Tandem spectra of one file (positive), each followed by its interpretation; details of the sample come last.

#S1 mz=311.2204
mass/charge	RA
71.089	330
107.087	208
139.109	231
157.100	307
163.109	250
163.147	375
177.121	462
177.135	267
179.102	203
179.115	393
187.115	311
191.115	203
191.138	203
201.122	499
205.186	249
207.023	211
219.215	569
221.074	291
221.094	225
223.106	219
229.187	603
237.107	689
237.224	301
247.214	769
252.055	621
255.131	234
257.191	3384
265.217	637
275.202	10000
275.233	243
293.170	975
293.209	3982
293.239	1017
Likely formula C18H30O4 ([M+H]+, ion C18H31O4+). Retention 19.3 min.
Peak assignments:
- 257.191 C18H25O+
- 265.217 C17H29O2+
- 275.202 C18H27O2+
- 293.209 C18H29O3+

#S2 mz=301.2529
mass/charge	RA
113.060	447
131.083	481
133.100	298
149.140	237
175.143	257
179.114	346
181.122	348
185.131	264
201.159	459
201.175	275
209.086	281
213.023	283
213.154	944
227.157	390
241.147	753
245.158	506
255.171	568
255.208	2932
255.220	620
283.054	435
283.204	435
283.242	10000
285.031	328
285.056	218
Best ion formula, uncertain: C21H33O+. Retention 19.3 min.
Peak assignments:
- 283.242 C21H31+
Possible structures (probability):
- 3alpha-hydroxy-5alpha-pregnan-20-one, CC(=O)C1CCC2C3CCC4CC(O)CCC4(C)C3CCC12C as [M+H-H2O]+ 30%
- 5alpha-Pregn-2-en-20-one, CC(=O)C1CCC2C3CCC4CC=CCC4(C)C3CCC12C as [M+H]+ 12%
- C=CC1=CCC2C3CCC4CC(O)CCC4(C)C3CCC12C as [M+H]+ 8%
- none of these 50%

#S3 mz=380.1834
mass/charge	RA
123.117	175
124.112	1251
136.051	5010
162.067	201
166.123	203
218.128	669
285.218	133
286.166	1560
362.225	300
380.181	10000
Candidate ion formulas, none certain: C15H30N3O6S+ (88% of fragment height). Retention 19.3 min.

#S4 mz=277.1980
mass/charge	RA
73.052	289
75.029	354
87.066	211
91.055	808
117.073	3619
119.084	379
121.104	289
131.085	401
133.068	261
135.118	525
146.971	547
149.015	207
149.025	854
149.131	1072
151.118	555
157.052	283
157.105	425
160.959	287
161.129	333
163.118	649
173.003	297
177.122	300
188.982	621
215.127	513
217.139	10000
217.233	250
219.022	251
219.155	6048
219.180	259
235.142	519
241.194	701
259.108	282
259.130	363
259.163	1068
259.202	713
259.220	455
Low-mass fragments fit 135.118 C10H15+, 91.055 C7H7+. Retention 19.3 min.

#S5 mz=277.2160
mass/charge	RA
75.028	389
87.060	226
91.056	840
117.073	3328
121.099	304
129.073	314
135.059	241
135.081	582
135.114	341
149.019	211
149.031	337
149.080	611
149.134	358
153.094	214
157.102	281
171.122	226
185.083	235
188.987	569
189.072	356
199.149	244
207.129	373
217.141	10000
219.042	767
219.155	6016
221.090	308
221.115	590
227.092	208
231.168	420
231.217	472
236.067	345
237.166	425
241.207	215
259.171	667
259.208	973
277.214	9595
Best ion formula, uncertain: C18H29O2+. Another ion of the same compound would help confirm this. Some main peaks are unassigned, so the spectrum may be mixed. Retention 19.3 min.

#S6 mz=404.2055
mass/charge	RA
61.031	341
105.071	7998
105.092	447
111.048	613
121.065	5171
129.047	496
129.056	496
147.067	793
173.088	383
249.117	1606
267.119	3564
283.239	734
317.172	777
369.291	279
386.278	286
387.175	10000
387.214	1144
Ion formula C22H30NO6+; adduct and structure open. A better scan would help confirm this. Retention 19.3 min.

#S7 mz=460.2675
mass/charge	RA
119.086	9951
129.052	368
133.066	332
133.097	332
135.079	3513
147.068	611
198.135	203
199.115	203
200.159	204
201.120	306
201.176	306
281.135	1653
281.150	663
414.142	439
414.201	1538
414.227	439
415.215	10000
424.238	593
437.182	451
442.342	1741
Best ion formula, uncertain: C26H38NO6+. Retention 19.4 min.
Peak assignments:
- 119.086 C9H11+
- 135.079 C9H11O+
- 414.227 C24H32NO5+
- 415.215 C24H31O6+

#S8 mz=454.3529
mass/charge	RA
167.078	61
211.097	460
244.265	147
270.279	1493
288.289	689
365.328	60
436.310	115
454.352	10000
Candidate ion formulas, none certain: C26H48NO5+ (91% of fragment height). Assuming C26H48NO5+: main product ions: 288.289 C17H38NO2+, 270.279 C17H36NO+, 244.265 C15H34NO+, 211.097 C11H15O4+. Retention 19.4 min.

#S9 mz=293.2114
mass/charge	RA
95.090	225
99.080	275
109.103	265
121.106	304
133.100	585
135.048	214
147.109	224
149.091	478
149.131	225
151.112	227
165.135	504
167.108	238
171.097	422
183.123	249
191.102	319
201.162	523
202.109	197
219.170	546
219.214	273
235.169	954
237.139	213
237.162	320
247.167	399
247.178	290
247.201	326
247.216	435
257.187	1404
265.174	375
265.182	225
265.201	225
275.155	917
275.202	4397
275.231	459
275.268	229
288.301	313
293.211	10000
Likely formula C18H28O3 ([M+H]+, ion C18H29O3+). Retention 19.4 min.
Peak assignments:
- 99.080 C6H11O+
- 109.103 C8H13+
- 133.100 C10H13+
- 149.131 C11H17+
- 151.112 C10H15O+
- 167.108 C10H15O2+
- 219.214 C16H27+
- 235.169 C15H23O2+
- 265.182 C16H25O3+
- 275.202 C18H27O2+
- 293.211 C18H29O3+ precursor

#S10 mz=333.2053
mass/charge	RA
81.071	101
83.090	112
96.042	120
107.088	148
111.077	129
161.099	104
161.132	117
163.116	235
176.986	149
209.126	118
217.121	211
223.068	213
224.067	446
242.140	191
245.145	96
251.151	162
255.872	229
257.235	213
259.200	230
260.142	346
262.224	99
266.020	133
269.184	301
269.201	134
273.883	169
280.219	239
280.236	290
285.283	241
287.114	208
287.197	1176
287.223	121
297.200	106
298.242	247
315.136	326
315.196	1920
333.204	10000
Ion formula C18H30NaO4+; adduct and structure open. Another ion of the same compound would help confirm this. Retention 19.4 min.

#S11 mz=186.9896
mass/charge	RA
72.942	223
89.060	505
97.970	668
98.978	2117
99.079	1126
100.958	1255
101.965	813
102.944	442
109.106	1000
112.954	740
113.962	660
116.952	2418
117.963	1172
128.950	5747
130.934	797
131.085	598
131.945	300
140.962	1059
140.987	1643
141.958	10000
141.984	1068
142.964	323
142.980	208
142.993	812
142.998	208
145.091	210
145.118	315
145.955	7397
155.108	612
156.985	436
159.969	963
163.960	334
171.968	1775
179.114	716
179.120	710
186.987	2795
Likely inorganic or metal-containing ion. Retention 19.6 min.

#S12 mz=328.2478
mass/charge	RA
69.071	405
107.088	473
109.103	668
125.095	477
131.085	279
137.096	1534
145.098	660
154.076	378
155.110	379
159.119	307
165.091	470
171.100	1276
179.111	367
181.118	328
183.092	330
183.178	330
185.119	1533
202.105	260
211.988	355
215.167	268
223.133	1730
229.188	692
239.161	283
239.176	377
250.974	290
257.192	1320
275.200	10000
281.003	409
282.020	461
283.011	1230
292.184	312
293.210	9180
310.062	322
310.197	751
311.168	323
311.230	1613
Best ion formula, uncertain: C18H34NO4+. Retention 19.6 min.
Peak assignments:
- 69.071 C5H9+
- 109.103 C8H13+
- 125.095 C8H13O+
- 137.096 C9H13O+
- 165.091 C10H13O2+
- 185.119 C10H17O3+
- 257.192 C18H25O+
- 275.200 C18H27O2+
- 293.210 C18H29O3+

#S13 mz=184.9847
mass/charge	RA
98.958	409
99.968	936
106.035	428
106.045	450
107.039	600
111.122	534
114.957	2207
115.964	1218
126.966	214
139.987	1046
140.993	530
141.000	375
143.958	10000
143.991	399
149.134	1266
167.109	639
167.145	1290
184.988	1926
Likely inorganic or metal-containing ion. Retention 19.6 min.

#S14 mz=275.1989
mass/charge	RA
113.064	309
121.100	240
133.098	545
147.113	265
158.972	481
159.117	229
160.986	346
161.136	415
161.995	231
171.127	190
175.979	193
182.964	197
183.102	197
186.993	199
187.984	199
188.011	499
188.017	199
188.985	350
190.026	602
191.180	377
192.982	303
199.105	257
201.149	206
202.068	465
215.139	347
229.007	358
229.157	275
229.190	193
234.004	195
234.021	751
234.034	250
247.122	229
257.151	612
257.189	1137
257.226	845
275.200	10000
Best ion formula, uncertain: C18H27O2+. Retention 19.6 min.

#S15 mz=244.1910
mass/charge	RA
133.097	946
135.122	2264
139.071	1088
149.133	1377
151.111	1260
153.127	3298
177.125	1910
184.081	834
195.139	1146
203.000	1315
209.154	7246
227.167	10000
[M+NH4]+ of C13H22O3, probably Methyl dihydrojasmonate, CCCCCC1C(=O)CCC1CC(=O)OC. Retention 19.6 min.
Peak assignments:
- 149.133 C11H17+
- 151.111 C10H15O+
- 153.127 C10H17O+ from *C1CCC(=O)C1CCCCC
- 195.139 C12H19O2+
- 209.154 C13H21O2+
- 227.167 C13H23O3+
Possible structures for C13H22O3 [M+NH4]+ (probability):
- Methyl dihydrojasmonate, CCCCCC1C(=O)CCC1CC(=O)OC 72%
- methyl 2-(3-oxo-1-pentylcyclopentyl)acetate, CCCCCC1(CC(=O)OC)CCC(=O)C1 4%
- methyl 2-(5-tert-butyl-2-oxocyclohexyl)acetate, COC(=O)CC1CC(C(C)(C)C)CCC1=O 3%
- methyl (3S)-3-[(1S)-2-oxocyclopentyl]heptanoate, CCCCC(CC(=O)OC)C1CCCC1=O 3%
- none of these 18%

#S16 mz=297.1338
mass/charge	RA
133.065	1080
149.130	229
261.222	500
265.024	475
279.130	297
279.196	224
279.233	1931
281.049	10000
Likely siloxane background ion. Retention 19.6 min.

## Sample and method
Mass spectrometer: TripleTOF 5600
This injection: method: TripleTOF 5600+ positive, Phenyl-Hexyl nanoLC; run type: pooled QC
Study: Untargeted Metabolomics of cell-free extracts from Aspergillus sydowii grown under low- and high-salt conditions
